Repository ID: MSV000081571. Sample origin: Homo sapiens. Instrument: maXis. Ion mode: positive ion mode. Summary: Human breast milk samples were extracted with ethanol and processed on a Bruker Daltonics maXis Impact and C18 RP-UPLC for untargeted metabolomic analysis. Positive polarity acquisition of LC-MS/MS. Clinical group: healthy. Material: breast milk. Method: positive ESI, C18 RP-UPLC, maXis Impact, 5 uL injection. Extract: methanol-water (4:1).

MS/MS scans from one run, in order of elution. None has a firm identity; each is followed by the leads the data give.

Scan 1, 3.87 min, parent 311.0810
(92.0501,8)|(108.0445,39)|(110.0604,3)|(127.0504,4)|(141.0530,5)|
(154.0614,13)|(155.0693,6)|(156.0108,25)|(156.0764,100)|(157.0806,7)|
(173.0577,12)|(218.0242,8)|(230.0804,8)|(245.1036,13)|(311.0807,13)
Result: Likely Sulfadimethoxine, COc1cc(NS(=O)(=O)c2ccc(N)cc2)nc(OC)n1 (C12H14N4O4S, [M+H]+). Likely class: Benzene and substituted derivatives.
Structure candidates for C12H14N4O4S [M+H]+, most likely first: Sulfadimethoxine, COc1cc(NS(=O)(=O)c2ccc(N)cc2)nc(OC)n1 (0.79); sulphamoprine, COc1cc(OC)nc(NS(=O)(=O)c2ccc(N)cc2)n1 (0.09); Sulfadoxine, COc1ncnc(NS(=O)(=O)c2ccc(N)cc2)c1OC (0.05); not listed (0.07)
Annotated peaks: 92.0501: C6H6N+ (*c1ccc(N)cc1); 108.0445: C6H6NO+; 127.0504: C5H7N2O2+; 154.0614: C6H8N3O2+ (*Nc1cc(OC)nc(OC)n1); 155.0693: C8H11O3+; 156.0108: C6H6NO2S+ (*S(=O)(=O)c1ccc(N)cc1); 156.0764: C6H10N3O2+ (*Nc1cc(OC)nc(OC)n1); 173.0577: C9H7N3O+•; 245.1036: C12H13N4O2+ (loss of H2O2S); 311.0807: C12H15N4O4S+ (precursor)

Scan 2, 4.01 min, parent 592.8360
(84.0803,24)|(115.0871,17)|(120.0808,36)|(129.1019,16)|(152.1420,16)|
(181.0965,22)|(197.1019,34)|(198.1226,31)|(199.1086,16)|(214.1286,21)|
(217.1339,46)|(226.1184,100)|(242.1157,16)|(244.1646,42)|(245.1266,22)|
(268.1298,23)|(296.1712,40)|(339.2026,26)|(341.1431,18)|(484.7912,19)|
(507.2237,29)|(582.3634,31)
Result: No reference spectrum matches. No formula scored well. Low-mass fragments fit 120.0808 C8H10N+, 115.0871 C5H11N2O+, 84.0803 C5H10N+.

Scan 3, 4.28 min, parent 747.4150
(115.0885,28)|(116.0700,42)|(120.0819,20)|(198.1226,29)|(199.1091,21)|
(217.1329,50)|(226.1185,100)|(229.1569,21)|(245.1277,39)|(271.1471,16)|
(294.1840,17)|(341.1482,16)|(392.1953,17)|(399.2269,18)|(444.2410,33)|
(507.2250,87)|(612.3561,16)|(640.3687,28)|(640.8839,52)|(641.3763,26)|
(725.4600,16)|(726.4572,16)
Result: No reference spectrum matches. No formula scored well. Low-mass fragments fit 116.0700 C5H10NO2+.

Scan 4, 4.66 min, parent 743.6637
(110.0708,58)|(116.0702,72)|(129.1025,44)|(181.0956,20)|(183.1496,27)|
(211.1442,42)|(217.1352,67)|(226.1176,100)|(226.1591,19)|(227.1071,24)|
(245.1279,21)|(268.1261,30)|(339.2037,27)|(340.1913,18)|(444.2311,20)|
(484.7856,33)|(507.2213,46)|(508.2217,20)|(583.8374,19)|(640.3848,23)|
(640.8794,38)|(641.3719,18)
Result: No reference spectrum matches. No formula scored well. Low-mass fragments fit 129.1025 C6H13N2O+, 116.0702 C5H10NO2+, 110.0708 C5H8N3+.

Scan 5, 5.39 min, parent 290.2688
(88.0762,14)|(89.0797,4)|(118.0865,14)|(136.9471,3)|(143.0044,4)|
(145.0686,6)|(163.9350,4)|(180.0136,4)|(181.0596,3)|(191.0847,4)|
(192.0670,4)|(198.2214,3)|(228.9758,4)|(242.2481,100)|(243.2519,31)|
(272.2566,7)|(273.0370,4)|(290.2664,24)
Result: Tentative composition C16H36NO3+.
Structure candidates for C16H36NO3 [M]+, most likely first: dodecyl-hydroxy-bis(2-hydroxyethyl)azanium, CCCCCCCCCCCC[N+](O)(CCO)CCO (0.43); not listed (0.57)
Annotated peaks: 88.0762: C4H10NO+; 118.0865: C5H12NO2+; 242.2481: C15H32NO+ (loss of CH4O2); 290.2664: C16H36NO3+ (precursor)

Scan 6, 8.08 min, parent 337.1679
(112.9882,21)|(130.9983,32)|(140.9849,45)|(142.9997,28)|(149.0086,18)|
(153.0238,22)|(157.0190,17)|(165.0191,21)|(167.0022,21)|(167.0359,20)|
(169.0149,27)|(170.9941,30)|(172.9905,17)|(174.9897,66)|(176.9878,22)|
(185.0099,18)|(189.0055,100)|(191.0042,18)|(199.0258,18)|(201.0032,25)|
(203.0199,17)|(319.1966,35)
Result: Likely metal adduct ion.

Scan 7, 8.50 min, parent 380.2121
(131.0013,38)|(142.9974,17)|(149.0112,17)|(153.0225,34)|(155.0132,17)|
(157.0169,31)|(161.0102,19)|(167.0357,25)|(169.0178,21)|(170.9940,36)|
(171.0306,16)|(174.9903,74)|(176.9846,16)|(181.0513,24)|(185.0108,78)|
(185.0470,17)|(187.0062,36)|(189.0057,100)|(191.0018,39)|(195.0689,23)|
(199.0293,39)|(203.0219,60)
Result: Likely metal adduct ion.

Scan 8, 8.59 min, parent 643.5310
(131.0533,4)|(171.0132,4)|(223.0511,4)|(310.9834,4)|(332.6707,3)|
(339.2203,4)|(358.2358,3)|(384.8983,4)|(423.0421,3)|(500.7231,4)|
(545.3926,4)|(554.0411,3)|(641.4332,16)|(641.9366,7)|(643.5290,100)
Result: Tentative composition C41H71O5+. This scan alone may not settle the call.
